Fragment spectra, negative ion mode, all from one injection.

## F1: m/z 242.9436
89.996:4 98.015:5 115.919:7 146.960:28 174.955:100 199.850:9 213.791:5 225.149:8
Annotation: Likely inorganic or metal-containing ion. This scan alone may not settle the call. Confidence 0.78. The spectrum may be mixed. Retention time: 3.1 min. Collision energy 25.

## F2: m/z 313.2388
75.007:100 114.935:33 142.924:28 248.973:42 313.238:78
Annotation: Tentative composition C18H33O4-. This scan alone may not settle the call. Much of the strong signal is not assigned to this ion. Retention time: 3.1 min. Collision energy 25.

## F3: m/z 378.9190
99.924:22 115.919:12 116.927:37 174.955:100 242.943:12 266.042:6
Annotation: Likely inorganic or metal-containing ion. This scan alone may not settle the call. Confidence 0.78. The spectrum may be mixed. Retention time: 3.1 min. Collision energy 25.

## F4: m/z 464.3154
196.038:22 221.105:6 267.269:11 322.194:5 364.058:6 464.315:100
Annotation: Tentatively the lipid LPE O-18:1 (C23H48NO6P, [M-H]-). This scan alone may not settle the call. Confidence 0.57. Retention time: 3.0 min. Collision energy 25.
Annotated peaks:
  464.315: C23H47NO6P- precursor
  267.269: C18H35O-
  221.105: C12H15NO3-•
  196.038: C5H11NO5P-

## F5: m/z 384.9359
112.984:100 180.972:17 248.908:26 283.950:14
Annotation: Likely inorganic or metal-containing ion. Confidence 0.65. Retention time: 3.0 min. Collision energy 25.

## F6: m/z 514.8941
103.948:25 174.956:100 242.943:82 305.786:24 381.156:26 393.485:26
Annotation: Likely inorganic or metal-containing ion. Confidence 0.65. Retention time: 3.0 min. Collision energy 25.

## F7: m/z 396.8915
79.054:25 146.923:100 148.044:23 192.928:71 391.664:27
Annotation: Likely inorganic or metal-containing ion. Confidence 0.65. Retention time: 3.1 min. Collision energy 25.

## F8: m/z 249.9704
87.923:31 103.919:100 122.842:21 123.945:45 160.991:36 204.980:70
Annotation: Likely inorganic or metal-containing ion. Confidence 0.80. The spectrum may be mixed. Retention time: 3.0 min. Collision energy 25.

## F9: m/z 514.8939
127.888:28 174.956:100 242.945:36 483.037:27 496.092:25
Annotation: Likely inorganic or metal-containing ion. Confidence 0.65. Retention time: 3.1 min. Collision energy 25.

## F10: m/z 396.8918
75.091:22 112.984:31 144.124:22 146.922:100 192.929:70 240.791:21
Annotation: Likely inorganic or metal-containing ion. Confidence 0.80. Retention time: 3.0 min. Collision energy 25.

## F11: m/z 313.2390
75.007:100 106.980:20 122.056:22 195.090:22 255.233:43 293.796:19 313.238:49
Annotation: Tentative composition C18H33O4-. This scan alone may not settle the call. Much of the strong signal is not assigned to this ion. Retention time: 3.0 min. Collision energy 25.

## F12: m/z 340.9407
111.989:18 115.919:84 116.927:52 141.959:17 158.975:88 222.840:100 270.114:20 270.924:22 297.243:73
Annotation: Likely inorganic or metal-containing ion. Confidence 0.80. The spectrum may be mixed. Retention time: 3.0 min. Collision energy 25.

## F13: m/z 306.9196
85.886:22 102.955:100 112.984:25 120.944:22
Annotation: Likely inorganic or metal-containing ion. Confidence 0.65. Retention time: 3.1 min. Collision energy 25.

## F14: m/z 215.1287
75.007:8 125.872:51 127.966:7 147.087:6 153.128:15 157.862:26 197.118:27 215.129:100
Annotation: Ion C11H19O4-, likely [M-H]- of C11H20O4; structure open. Retention time: 3.1 min. Collision energy 25.

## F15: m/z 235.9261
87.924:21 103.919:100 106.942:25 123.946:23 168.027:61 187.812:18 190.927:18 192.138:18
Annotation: Likely inorganic or metal-containing ion. Confidence 0.80. Retention time: 3.1 min. Collision energy 25.

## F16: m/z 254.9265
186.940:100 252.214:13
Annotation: Likely inorganic or metal-containing ion. This scan alone may not settle the call. Confidence 0.78. The spectrum may be mixed. Retention time: 3.0 min. Collision energy 25.

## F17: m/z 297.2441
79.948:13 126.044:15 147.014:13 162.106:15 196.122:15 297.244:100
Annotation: Tentative composition C18H33O3-. This scan alone may not settle the call. Retention time: 3.0 min. Collision energy 25.

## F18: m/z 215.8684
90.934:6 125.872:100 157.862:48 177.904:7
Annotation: Likely inorganic or metal-containing ion. Confidence 0.65. Retention time: 3.0 min. Collision energy 25.

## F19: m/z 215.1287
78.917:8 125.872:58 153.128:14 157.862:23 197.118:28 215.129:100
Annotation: Ion C11H19O4-, likely [M-H]- of C11H20O4; structure open. Retention time: 3.0 min. Collision energy 25.

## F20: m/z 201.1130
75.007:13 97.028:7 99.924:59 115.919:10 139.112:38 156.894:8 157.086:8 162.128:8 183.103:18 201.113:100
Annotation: Tentative composition C10H17O4-. This ion alone may not settle the call. The spectrum may be mixed. Retention time: 3.0 min. Collision energy 25.

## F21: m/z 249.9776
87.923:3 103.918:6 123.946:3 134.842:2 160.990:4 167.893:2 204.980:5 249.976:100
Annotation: Likely inorganic or metal-containing ion. Confidence 0.80. Retention time: 3.2 min. Collision energy 25.

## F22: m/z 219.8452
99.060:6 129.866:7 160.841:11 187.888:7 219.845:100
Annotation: Likely inorganic or metal-containing ion. Confidence 0.65. Retention time: 3.0 min. Collision energy 25.

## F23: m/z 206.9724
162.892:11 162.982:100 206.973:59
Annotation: Likely inorganic or metal-containing ion. This scan alone may not settle the call. Confidence 0.78. Retention time: 3.0 min. Collision energy 25.

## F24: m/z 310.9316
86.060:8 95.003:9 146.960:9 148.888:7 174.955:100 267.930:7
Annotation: Likely inorganic or metal-containing ion. Confidence 0.65. The spectrum may be mixed. Retention time: 3.0 min. Collision energy 25.

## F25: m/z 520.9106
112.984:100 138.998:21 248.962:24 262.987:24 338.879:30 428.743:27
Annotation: Likely inorganic or metal-containing ion. Confidence 0.65. Retention time: 3.0 min. Collision energy 25.

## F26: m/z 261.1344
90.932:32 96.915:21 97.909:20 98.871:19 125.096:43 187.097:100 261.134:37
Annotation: Tentative composition C12H21O6-. Retention time: 3.1 min. Collision energy 25.

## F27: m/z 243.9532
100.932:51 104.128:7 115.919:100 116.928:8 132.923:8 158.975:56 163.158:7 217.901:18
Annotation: Likely inorganic or metal-containing ion. Confidence 0.80. Retention time: 3.0 min. Collision energy 25.

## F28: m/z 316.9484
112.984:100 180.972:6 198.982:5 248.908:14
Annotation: Likely inorganic or metal-containing ion. Confidence 0.80. Retention time: 3.1 min. Collision energy 25.

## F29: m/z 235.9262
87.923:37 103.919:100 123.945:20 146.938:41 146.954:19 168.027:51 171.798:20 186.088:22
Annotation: Likely inorganic or metal-containing ion. Confidence 0.80. Retention time: 3.0 min. Collision energy 25.

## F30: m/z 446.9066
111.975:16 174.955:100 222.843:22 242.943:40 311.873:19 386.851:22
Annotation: Likely inorganic or metal-containing ion. Confidence 0.65. Retention time: 3.1 min. Collision energy 25.

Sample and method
Acquired on: Thermo Q Exactive Orbitrap
Run type: pooled QC
Method: negative ion mode
Sample metadata: material: Renal cancer cells (RCC4); chromatography: Reversed phase; ACQUITY UPLC CSH C18 (150 x 2.1mm,1.7um); sample source: Renal cancer cells (RCC4) Factor Value[Ion
Title: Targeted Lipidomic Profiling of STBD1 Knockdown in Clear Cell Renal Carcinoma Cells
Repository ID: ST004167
